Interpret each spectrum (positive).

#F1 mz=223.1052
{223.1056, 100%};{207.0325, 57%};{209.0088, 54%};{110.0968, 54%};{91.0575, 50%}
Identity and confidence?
Tentative composition C9H16N2NaO3+. This ion alone may not settle the call. RT 135 s.

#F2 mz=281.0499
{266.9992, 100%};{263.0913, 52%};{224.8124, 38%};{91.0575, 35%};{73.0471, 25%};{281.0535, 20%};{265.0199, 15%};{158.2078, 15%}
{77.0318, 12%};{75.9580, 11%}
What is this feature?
Reads as siloxane background ion. A better scan would help confirm this. Confidence 0.93. RT 136 s.

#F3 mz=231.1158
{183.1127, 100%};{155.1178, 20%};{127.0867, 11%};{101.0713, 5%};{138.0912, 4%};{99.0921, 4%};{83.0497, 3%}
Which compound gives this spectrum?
Likely 3-(2-methylsulfanylethyl)-6-propan-2-ylpiperazine-2,5-dione, CSCCC1NC(=O)C(C(C)C)NC1=O or a close isomer (C10H18N2O2S, [M+H]+). Confidence 0.73. RT 136 s.
Chance of each structure for C10H18N2O2S [M+H]+: 3-(2-methylsulfanylethyl)-6-propan-2-ylpiperazine-2,5-dione, CSCCC1NC(=O)C(C(C)C)NC1=O: 0.73; other: 0.27
Peak formulas, by exact mass: m/z 183.1127 C9H15N2O2+ (loss of CH4S); m/z 155.1178 C8H15N2O+ (loss of C2H4OS); m/z 138.0912 C8H12NO+ (loss of C2H7NOS); m/z 127.0867 C6H11N2O+; m/z 101.0713 C4H9N2O+

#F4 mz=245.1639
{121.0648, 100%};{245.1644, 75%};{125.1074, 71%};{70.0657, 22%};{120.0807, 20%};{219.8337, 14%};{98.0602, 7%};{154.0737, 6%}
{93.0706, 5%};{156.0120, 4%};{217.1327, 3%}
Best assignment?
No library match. Formula candidates: C15H21N2O+ (score 0.16, explains 56%). By mass alone: 125.1074 C7H13N2+, 121.0648 C8H9O+, 120.0807 C8H10N+, 98.0602 C5H8NO+. RT 137 s.

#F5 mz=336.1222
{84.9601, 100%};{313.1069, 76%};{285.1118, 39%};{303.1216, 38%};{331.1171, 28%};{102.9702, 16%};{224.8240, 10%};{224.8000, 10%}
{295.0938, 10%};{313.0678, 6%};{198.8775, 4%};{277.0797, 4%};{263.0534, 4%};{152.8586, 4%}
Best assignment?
Likely calcium adduct ion: CaC14H22N3O4+. Confidence 0.66. RT 137 s.

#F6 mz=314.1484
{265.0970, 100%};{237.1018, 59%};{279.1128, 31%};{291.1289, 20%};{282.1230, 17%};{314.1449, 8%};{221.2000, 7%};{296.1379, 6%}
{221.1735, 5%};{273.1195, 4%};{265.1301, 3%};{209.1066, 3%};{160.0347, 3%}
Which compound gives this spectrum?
Tentative composition C17H20N3O3+. Confidence 0.73. RT 137 s.
Peak formulas, by exact mass: m/z 282.1230 C16H16N3O2+ (loss of CH4O); m/z 279.1128 C17H15N2O2+ (loss of H2O + NH3); m/z 265.0970 C16H13N2O2+ (loss of CH7NO); m/z 237.1018 C15H13N2O+ (loss of C2H7NO2)

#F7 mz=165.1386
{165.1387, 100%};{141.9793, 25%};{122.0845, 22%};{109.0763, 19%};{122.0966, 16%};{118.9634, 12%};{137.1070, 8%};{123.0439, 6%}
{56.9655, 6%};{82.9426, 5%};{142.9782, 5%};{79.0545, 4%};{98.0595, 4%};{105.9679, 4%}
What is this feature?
Tentative composition C10H17N2+. This ion alone may not settle the call. Confidence 0.64. RT 138 s.
Peak formulas, by exact mass: m/z 165.1387 precursor; m/z 137.1070 C8H13N2+ (loss of C2H4); m/z 122.0966 C8H12N+ (loss of C2H5N); m/z 122.0845 C7H10N2+•; m/z 109.0763 C6H9N2+ (loss of C4H8); m/z 79.0545 C6H7+ (loss of C4H10N2)

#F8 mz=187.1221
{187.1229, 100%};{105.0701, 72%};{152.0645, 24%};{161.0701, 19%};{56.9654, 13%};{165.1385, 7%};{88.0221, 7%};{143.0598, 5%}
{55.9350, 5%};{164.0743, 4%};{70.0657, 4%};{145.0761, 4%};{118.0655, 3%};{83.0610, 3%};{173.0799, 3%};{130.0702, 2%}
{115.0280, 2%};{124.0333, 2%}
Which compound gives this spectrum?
C12H15N2+; most likely C12H14N2 as [M+H]+. No structure assigned. A better scan would help confirm this. Confidence 0.73. RT 139 s.
Peak formulas, by exact mass: m/z 187.1229 precursor; m/z 145.0761 C9H9N2+ (loss of C3H6); m/z 143.0598 C9H7N2+ (loss of C3H8); m/z 118.0655 C8H8N+ (loss of C4H7N); m/z 105.0701 C8H9+ (loss of C4H6N2); m/z 70.0657 C4H8N+

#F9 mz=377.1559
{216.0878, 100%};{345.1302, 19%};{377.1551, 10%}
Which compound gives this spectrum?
[M+H]+ of C16H20N6O5, probably COC(=O)NC(CCc1c(C)nc2n(C)c3nc[nH]c3c(=O)n12)C(=O)OC. Confidence 0.74. RT 139 s.
Chance of each structure for C16H20N6O5 [M+H]+: COC(=O)NC(CCc1c(C)nc2n(C)c3nc[nH]c3c(=O)n12)C(=O)OC: 0.74; other: 0.26
Peak formulas, by exact mass: m/z 377.1551 precursor; m/z 345.1302 C15H17N6O4+ (loss of CH4O); m/z 216.0878 C10H10N5O+

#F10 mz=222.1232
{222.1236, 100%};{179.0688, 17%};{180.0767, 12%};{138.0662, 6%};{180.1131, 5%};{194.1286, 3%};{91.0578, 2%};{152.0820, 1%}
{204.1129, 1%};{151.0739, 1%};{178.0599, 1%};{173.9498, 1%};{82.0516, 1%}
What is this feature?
Tentative composition C11H16N3O2+. This ion alone may not settle the call. Confidence 0.53. RT 139 s.
Peak formulas, by exact mass: m/z 222.1236 precursor; m/z 204.1129 C11H14N3O+ (loss of H2O); m/z 194.1286 C10H16N3O+ (loss of CO); m/z 180.1131 C9H14N3O+ (loss of C2H2O); m/z 180.0767 C8H10N3O2+ (loss of C3H6); m/z 179.0688 C8H9N3O2+•; m/z 152.0820 C7H10N3O+ (loss of C4H6O); m/z 138.0662 C6H8N3O+ (loss of C5H8O)

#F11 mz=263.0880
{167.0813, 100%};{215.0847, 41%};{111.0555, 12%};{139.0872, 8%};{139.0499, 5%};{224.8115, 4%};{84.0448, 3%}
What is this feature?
[M+H]+ of C10H18N2O2S2; a weak lead is 3,6-bis(2-methylsulfanylethyl)piperazine-2,5-dione, CSCCC1NC(=O)C(CCSC)NC1=O or something close to it. Confidence 0.68. RT 143 s.
Chance of each structure for C10H18N2O2S2 [M+H]+: 3,6-bis(2-methylsulfanylethyl)piperazine-2,5-dione, CSCCC1NC(=O)C(CCSC)NC1=O: 0.68; other: 0.32
Peak formulas, by exact mass: m/z 215.0847 C9H15N2O2S+ (loss of CH4S); m/z 167.0813 C8H11N2O2+ (loss of C2H8S2); m/z 139.0872 C7H11N2O+; m/z 139.0499 C6H7N2O2+; m/z 111.0555 C5H7N2O+

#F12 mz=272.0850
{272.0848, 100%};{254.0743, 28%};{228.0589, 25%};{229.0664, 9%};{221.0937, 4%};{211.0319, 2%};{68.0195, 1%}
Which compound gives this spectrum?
C14H14N3OS+; most likely C14H13N3OS as [M+H]+. No structure assigned. Confidence 0.81. RT 144 s.
Peak formulas, by exact mass: m/z 272.0848 precursor; m/z 254.0743 C14H12N3S+ (loss of H2O); m/z 229.0664 C12H11N3S+•; m/z 228.0589 C12H10N3S+ (loss of C2H4O); m/z 211.0319 C12H7N2S+ (loss of C2H7NO)

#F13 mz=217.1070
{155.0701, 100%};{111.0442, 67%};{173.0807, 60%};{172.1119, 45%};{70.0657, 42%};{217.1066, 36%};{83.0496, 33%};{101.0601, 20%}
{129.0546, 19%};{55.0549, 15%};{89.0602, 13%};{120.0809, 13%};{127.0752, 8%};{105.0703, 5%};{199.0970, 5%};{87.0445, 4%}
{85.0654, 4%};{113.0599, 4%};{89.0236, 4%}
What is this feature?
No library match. No formula scored well. Losses from the precursor: C6H10O5 to 55.0549. By mass alone: 173.0807 C8H13O4+, 155.0701 C8H11O3+, 129.0546 C6H9O3+, 127.0752 C7H11O2+, 120.0809 C8H10N+, 111.0442 C6H7O2+, 105.0703 C8H9+, 101.0601 C5H9O2+, 89.0602 C4H9O2+, 83.0496 C5H7O+. RT 145 s.

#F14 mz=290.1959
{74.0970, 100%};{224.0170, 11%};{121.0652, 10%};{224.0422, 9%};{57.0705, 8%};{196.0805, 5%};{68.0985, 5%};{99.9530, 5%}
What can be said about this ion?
Tentative composition C14H28NO5+. A better scan would help confirm this. Confidence 0.80. RT 146 s.
Peak formulas, by exact mass: m/z 121.0652 C8H9O+; m/z 74.0970 C4H12N+; m/z 57.0705 C4H9+

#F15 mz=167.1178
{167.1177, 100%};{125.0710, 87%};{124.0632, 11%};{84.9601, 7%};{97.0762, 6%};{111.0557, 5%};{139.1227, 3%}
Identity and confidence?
[M+H]+ of C9H14N2O, probably 3-Isobutyl-2-methoxypyrazine, COc1nccnc1CC(C)C. Confidence 0.75. RT 150 s.
Chance of each structure for C9H14N2O [M+H]+: 3-Isobutyl-2-methoxypyrazine, COc1nccnc1CC(C)C: 0.75; 5-methyl-3-(2-methylpropyl)-1H-pyrazin-2-one, Cc1c[nH]c(=O)c(CC(C)C)n1: 0.04; other: 0.21
Peak formulas, by exact mass: m/z 167.1177 precursor; m/z 125.0710 C6H9N2O+ (loss of C3H6); m/z 124.0632 C6H8N2O+•; m/z 111.0557 C5H7N2O+ (loss of C4H8); m/z 97.0762 C5H9N2+ (loss of C4H6O)

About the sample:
Organism: Escherichia coli
MS platform: Q Exactive HF
Preparation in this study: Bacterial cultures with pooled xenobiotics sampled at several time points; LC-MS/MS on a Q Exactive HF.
Method: Q Exactive HF
Time: time point 1
Project: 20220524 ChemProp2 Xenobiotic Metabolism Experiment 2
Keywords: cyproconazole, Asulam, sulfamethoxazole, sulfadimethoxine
